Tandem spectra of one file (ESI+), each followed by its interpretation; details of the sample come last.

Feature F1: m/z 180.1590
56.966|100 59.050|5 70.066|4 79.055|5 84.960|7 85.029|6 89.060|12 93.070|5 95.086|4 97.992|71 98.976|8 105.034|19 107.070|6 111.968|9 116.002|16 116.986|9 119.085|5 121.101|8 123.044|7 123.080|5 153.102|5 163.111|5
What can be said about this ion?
Low-mass fragments fit 107.070 C4H11O3+. Elutes at 1410 s.

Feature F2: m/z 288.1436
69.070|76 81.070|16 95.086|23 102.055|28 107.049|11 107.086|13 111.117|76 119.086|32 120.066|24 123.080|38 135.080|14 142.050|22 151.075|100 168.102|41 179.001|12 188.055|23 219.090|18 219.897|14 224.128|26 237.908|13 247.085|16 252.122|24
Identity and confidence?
Low-mass fragments fit 151.075 C9H11O2+, 142.050 C6H8NO3+, 135.080 C9H11O+, 123.080 C8H11O+, 120.066 C4H10NO3+, 119.086 C9H11+, 111.117 C8H15+, 107.086 C8H11+, 107.049 C7H7O+, 102.055 C4H8NO2+, 95.086 C7H11+. Elutes at 1418 s.

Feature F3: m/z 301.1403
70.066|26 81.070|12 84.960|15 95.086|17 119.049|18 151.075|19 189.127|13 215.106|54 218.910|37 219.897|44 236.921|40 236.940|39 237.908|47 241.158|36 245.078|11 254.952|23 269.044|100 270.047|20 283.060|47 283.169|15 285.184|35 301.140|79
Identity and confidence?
Low-mass fragments fit 151.075 C9H11O2+, 95.086 C7H11+. Elutes at 1425 s.

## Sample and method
Source: Aspergillus wentii
Instrument: Q Exactive
Title: FAC-MS A terreus
